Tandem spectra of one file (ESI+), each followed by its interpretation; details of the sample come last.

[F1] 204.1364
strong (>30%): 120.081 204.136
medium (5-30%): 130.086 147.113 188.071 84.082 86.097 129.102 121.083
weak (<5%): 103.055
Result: Low-mass fragments fit 147.113 C6H15N2O2+. RT = 2.0 min

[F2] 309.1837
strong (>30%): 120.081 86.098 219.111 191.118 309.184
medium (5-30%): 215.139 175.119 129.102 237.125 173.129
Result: Low-mass fragments fit 173.129 C8H17N2O2+, 120.081 C8H10N+. RT = 2.0 min

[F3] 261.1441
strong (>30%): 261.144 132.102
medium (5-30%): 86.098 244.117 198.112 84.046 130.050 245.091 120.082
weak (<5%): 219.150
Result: [M+H]+ of C11H20N2O5; a weak lead is gamma-Glutamylleucine, CC(C)CC(NC(=O)CCC(N)C(=O)O)C(=O)O or something close to it. Likely class: Carboxylic acids and derivatives. A better scan would help confirm this. RT = 2.0 min.
Peak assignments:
  m/z 86.098 C5H12N+
  m/z 120.082 C8H10N+
  m/z 130.050 C5H8NO3+
  m/z 132.102 C6H14NO2+
  m/z 198.112 C10H16NO3+ loss of CH5NO2
  m/z 261.144 precursor
Possible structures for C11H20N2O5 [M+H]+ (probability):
  gamma-Glutamylleucine, CC(C)CC(NC(=O)CCC(N)C(=O)O)C(=O)O, p=20%
  gamma-Glu-Ile, CCC(C)C(NC(=O)CCC(N)C(=O)O)C(=O)O, p=15%
  Glu-Leu, CC(C)CC(NC(=O)C(N)CCC(=O)O)C(=O)O, p=3%
  none of these, p=62%

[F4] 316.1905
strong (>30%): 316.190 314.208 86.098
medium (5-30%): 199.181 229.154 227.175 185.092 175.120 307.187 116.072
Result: Low-mass fragments fit 116.072 C5H10NO2+. RT = 2.0 min

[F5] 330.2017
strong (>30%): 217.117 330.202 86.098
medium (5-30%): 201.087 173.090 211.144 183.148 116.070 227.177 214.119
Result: The ion is C15H28N3O5+. A better scan would help confirm this. RT = 2.0 min

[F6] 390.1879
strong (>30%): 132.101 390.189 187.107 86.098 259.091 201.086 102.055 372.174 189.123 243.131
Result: Low-mass fragments fit 102.055 C4H8NO2+. RT = 2.0 min

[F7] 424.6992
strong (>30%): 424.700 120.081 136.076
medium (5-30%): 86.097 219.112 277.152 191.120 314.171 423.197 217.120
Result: Low-mass fragments fit 136.076 C8H10NO+, 120.081 C8H10N+, 86.097 C5H12N+. RT = 2.0 min

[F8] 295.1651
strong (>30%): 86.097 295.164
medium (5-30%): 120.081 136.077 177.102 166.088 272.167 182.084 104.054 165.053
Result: [M+H]+ of C15H22N2O4; probably H-Tyr-Leu-OH, CC(C)CC(NC(=O)C(N)Cc1ccc(O)cc1)C(=O)O or a near isomer. Likely class: Carboxylic acids and derivatives. A better scan would help confirm this. RT = 2.1 min.
Peak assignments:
  m/z 86.097 C5H12N+
  m/z 120.081 C8H10N+
  m/z 177.102 C10H13N2O+
  m/z 182.084 C12H10N2+•
  m/z 295.164 precursor
Possible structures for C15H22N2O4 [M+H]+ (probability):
  H-Tyr-Ile-OH, CCC(C)C(NC(=O)C(N)Cc1ccc(O)cc1)C(=O)O, p=6%
  H-Tyr-Leu-OH, CC(C)CC(NC(=O)C(N)Cc1ccc(O)cc1)C(=O)O, p=5%
  none of these, p=89%

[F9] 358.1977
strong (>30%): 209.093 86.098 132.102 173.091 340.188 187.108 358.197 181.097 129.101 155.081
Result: Ion C16H28N3O6+, likely [M+H]+ of C16H27N3O6; structure open. RT = 2.1 min.
Peak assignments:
  m/z 86.098 C5H12N+
  m/z 132.102 C6H14NO2+
  m/z 181.097 C9H13N2O2+
  m/z 187.108 C8H15N2O3+
  m/z 209.093 C10H13N2O3+
  m/z 340.188 C16H26N3O5+ loss of H2O
  m/z 358.197 precursor

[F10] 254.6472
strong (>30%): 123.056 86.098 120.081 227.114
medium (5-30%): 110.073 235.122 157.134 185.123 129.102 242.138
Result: No annotation. RT = 2.1 min

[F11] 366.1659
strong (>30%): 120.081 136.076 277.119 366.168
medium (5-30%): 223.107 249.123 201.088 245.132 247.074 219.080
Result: Ion formula probably C17H24N3O6+. RT = 2.1 min.
Peak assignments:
  m/z 120.081 C8H10N+
  m/z 136.076 C8H10NO+
  m/z 223.107 C11H15N2O3+
  m/z 247.074 C15H9N3O+•
  m/z 249.123 C13H17N2O3+
  m/z 277.119 C14H17N2O4+ loss of C3H7NO2
  m/z 366.168 precursor
Possible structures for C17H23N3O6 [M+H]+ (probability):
  Phe-Glu-Ala, CC(NC(=O)C(CCC(=O)O)NC(=O)C(N)Cc1ccccc1)C(=O)O, p=14%
  Glu-Phe-Ala, CC(NC(=O)C(Cc1ccccc1)NC(=O)C(N)CCC(=O)O)C(=O)O, p=9%
  none of these, p=77%

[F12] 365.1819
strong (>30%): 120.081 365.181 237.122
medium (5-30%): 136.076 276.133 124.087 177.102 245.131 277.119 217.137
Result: Ion formula probably C17H25N4O5+. RT = 2.1 min.
Peak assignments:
  m/z 120.081 C8H10N+
  m/z 124.087 C6H10N3+
  m/z 136.076 C8H10NO+
  m/z 177.102 C10H13N2O+
  m/z 276.133 C14H18N3O3+ loss of C3H7NO2
  m/z 277.119 C14H17N2O4+ loss of C3H8N2O
  m/z 365.181 precursor

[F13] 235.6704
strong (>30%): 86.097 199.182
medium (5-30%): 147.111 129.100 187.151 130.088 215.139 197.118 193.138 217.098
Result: Not annotated. RT = 2.1 min

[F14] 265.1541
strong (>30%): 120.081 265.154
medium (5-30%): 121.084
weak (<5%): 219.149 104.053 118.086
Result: [M+H]+ of C14H20N2O3; probably Phenylalanylvaline, CC(C)C(NC(=O)C(N)Cc1ccccc1)C(=O)O or a near isomer. Likely class: Carboxylic acids and derivatives. RT = 2.1 min.
Peak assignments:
  m/z 120.081 C8H10N+
  m/z 219.149 C13H19N2O+ loss of CH2O2
  m/z 265.154 precursor
Possible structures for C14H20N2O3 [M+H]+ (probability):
  Phenylalanylvaline, CC(C)C(NC(=O)C(N)Cc1ccccc1)C(=O)O, p=81%
  none of these, p=19%

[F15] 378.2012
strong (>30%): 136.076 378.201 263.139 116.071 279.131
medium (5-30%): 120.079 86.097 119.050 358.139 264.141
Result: [M+H]+ of C19H27N3O5; a weak lead is Val-Tyr-Pro, CC(C)C(N)C(=O)NC(Cc1ccc(O)cc1)C(=O)N1CCCC1C(=O)O or something close to it. Likely class: Carboxylic acids and derivatives. RT = 2.1 min.
Peak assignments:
  m/z 86.097 C5H12N+
  m/z 116.071 C5H10NO2+
  m/z 119.050 C8H7O+
  m/z 136.076 C8H10NO+
  m/z 263.139 C14H19N2O3+
  m/z 378.201 precursor
Possible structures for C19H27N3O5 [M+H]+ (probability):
  Val-Tyr-Pro, CC(C)C(N)C(=O)NC(Cc1ccc(O)cc1)C(=O)N1CCCC1C(=O)O, p=13%
  Tyr-Val-Pro, CC(C)C(NC(=O)C(N)Cc1ccc(O)cc1)C(=O)N1CCCC1C(=O)O, p=4%
  none of these, p=83%

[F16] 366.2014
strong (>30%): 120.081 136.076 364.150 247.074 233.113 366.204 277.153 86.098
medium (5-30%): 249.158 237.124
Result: Ion C18H28N3O5+, likely [M+H]+ of C18H27N3O5; structure open. A better scan would help confirm this. RT = 2.2 min.
Peak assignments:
  m/z 120.081 C8H10N+
  m/z 136.076 C8H10NO+
  m/z 233.113 C9H17N2O5+
  m/z 237.124 C12H17N2O3+
  m/z 366.204 precursor
Possible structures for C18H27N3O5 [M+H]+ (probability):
  Leu-Ala-Tyr, CC(C)CC(N)C(=O)NC(C)C(=O)NC(Cc1ccc(O)cc1)C(=O)O, p=10%
  Ile-Ala-Tyr, CCC(C)C(N)C(=O)NC(C)C(=O)NC(Cc1ccc(O)cc1)C(=O)O, p=7%
  Ala-Leu-Tyr, CC(C)CC(NC(=O)C(C)N)C(=O)NC(Cc1ccc(O)cc1)C(=O)O, p=7%
  Ala-Ile-Tyr, CCC(C)C(NC(=O)C(C)N)C(=O)NC(Cc1ccc(O)cc1)C(=O)O, p=4%
  none of these, p=72%

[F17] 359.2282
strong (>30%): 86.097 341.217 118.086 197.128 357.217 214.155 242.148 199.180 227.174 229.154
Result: Ion formula probably C16H31N4O5+. A better scan would help confirm this. RT = 2.2 min.
Peak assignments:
  m/z 86.097 C5H12N+
  m/z 118.086 C5H12NO2+
  m/z 197.128 C10H17N2O2+
  m/z 199.180 C11H23N2O+
  m/z 214.155 C10H20N3O2+
  m/z 229.154 C11H21N2O3+
Possible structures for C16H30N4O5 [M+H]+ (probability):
  Leu-Asn-Ile, CCC(C)C(NC(=O)C(CC(N)=O)NC(=O)C(N)CC(C)C)C(=O)O, p=10%
  Leu-Asn-Leu, CC(C)CC(N)C(=O)NC(CC(N)=O)C(=O)NC(CC(C)C)C(=O)O, p=4%
  Ile-Asn-Ile, CCC(C)C(N)C(=O)NC(CC(N)=O)C(=O)NC(C(=O)O)C(C)CC, p=4%
  none of these, p=82%

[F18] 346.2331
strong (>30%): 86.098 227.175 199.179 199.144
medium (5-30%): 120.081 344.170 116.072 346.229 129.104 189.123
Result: The ion is C16H32N3O5+. A better scan would help confirm this. RT = 2.2 min

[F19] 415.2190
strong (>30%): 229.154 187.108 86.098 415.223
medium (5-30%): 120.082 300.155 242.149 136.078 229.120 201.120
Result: Ion C18H31N4O7+, likely [M+H]+ of C18H30N4O7; structure open. Likely class: Polypeptides. A better scan would help confirm this. RT = 2.2 min.
Peak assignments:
  m/z 187.108 C8H15N2O3+
  m/z 229.120 C10H17N2O4+
  m/z 229.154 C11H21N2O3+
  m/z 242.149 C11H20N3O3+
  m/z 300.155 C13H22N3O5+
  m/z 415.223 precursor

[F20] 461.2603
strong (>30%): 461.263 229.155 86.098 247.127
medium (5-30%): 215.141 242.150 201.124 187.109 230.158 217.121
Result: Ion C20H37N4O8+, likely [M+H]+ of C20H36N4O8; structure open. A better scan would help confirm this. RT = 2.2 min.
Peak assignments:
  m/z 201.124 C9H17N2O3+
  m/z 215.141 C13H17N3+•
  m/z 217.121 C12H15N3O+•
  m/z 229.155 C11H21N2O3+
  m/z 242.150 C11H20N3O3+
  m/z 461.263 precursor

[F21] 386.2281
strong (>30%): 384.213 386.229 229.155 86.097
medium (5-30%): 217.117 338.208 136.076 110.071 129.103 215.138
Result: Ion formula probably C18H32N3O6+. RT = 2.2 min.
Peak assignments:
  m/z 86.097 C5H12N+
  m/z 110.071 C5H8N3+
  m/z 129.103 C6H13N2O+
  m/z 136.076 C8H10NO+
  m/z 215.138 C10H19N2O3+
  m/z 229.155 C11H21N2O3+
  m/z 338.208 C17H28N3O4+ loss of CH4O2
  m/z 386.229 precursor

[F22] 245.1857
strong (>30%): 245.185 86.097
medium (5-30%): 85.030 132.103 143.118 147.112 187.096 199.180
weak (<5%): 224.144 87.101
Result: Ion C12H25N2O3+, likely [M+H]+ of C12H24N2O3; structure open. Likely class: Carboxylic acids and derivatives. A better scan would help confirm this. RT = 2.2 min.
Peak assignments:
  m/z 86.097 C5H12N+
  m/z 132.103 C6H14NO2+
  m/z 143.118 C7H15N2O+
  m/z 147.112 C6H15N2O2+ loss of C6H10O
  m/z 199.180 C11H23N2O+ loss of CH2O2
  m/z 245.185 precursor
Possible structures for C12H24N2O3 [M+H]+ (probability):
  Leucylleucine, CC(C)CC(N)C(=O)NC(CC(C)C)C(=O)O, p=23%
  H-Leu-Ile-OH, CCC(C)C(NC(=O)C(N)CC(C)C)C(=O)O, p=7%
  H-Ile-Leu-OH, CCC(C)C(N)C(=O)NC(CC(C)C)C(=O)O, p=5%
  2-(2-aminohexanoylamino)-4-methylpentanoic acid, CCCCC(N)C(=O)NC(CC(C)C)C(=O)O, p=3%
  none of these, p=62%

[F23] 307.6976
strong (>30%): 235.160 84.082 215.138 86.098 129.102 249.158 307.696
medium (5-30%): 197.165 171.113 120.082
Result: Low-mass fragments fit 84.082 C5H10N+. RT = 2.2 min

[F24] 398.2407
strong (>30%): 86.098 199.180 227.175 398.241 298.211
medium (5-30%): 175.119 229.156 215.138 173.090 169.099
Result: No confident match or formula. RT = 2.3 min

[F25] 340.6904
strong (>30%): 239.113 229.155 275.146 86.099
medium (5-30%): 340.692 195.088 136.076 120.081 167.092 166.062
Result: Low-mass fragments fit 120.081 C8H10N+. RT = 2.3 min

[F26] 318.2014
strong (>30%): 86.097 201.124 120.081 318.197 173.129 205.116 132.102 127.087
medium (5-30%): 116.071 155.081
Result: Formula candidates: C14H28N3O5+ (63% of fragment height). The first would be C14H27N3O5 as [M+H]+. Assuming C14H28N3O5+: fragments: 201.124 C9H17N2O3+, 173.129 C8H17N2O2+, 155.081 C7H11N2O2+, 132.102 C6H14NO2+, 127.087 C6H11N2O+, 120.081 C8H10N+, 116.071 C5H10NO2+, 86.097 C5H12N+. RT = 2.4 min

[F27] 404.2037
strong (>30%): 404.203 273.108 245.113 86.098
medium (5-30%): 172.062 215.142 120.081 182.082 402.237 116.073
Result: Low-mass fragments fit 120.081 C8H10N+. RT = 2.4 min

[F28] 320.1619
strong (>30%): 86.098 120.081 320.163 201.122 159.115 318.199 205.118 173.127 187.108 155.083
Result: The ion is C16H22N3O4+. A better scan would help confirm this. RT = 2.4 min

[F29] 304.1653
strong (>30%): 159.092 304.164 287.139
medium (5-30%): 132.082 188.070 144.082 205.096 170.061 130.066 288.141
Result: [M+H]+ of C16H21N3O3; a weak lead is tryptophylvaline, CC(C)C(NC(=O)C(N)Cc1c[nH]c2ccccc12)C(=O)O or something close to it. Likely class: Carboxylic acids and derivatives. RT = 2.4 min.
Peak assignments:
  m/z 130.066 C9H8N+
  m/z 132.082 C9H10N+
  m/z 144.082 C10H10N+
  m/z 159.092 C10H11N2+
  m/z 170.061 C11H8NO+
  m/z 188.070 C11H10NO2+
  m/z 287.139 C16H19N2O3+ loss of NH3
  m/z 304.164 precursor
Possible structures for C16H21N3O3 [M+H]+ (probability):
  tryptophylvaline, CC(C)C(NC(=O)C(N)Cc1c[nH]c2ccccc12)C(=O)O, p=56%
  Val-trp, CC(C)C(N)C(=O)NC(Cc1c[nH]c2ccccc12)C(=O)O, p=11%
  none of these, p=33%

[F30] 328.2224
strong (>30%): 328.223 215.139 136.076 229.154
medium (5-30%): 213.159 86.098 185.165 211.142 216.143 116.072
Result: [M+H]+ of C16H29N3O4; a weak lead is Ile-Pro-Val, CCC(C)C(N)C(=O)N1CCCC1C(=O)NC(C(=O)O)C(C)C or something close to it. RT = 2.4 min.
Peak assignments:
  m/z 136.076 C8H10NO+
  m/z 185.165 C10H21N2O+
  m/z 213.159 C11H21N2O2+
  m/z 215.139 C10H19N2O3+
  m/z 229.154 C11H21N2O3+ loss of C5H9NO
  m/z 328.223 precursor
Possible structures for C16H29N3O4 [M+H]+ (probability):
  Ile-Pro-Val, CCC(C)C(N)C(=O)N1CCCC1C(=O)NC(C(=O)O)C(C)C, p=14%
  Leu-Pro-Val, CC(C)CC(N)C(=O)N1CCCC1C(=O)NC(C(=O)O)C(C)C, p=6%
  Leu-Val-Pro, CC(C)CC(N)C(=O)NC(C(=O)N1CCCC1C(=O)O)C(C)C, p=3%
  none of these, p=77%

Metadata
Organism or sample type: Mus musculus
Instrument: maXis
Material: feces
Method: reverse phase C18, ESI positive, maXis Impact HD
Strain: C57Bl/6
Extract: ethanol-water (9:1)
Health: obese only
Time: 6 months
Treatment: high-fat diet
Genotype: wild type
Antibiotics: none
Study: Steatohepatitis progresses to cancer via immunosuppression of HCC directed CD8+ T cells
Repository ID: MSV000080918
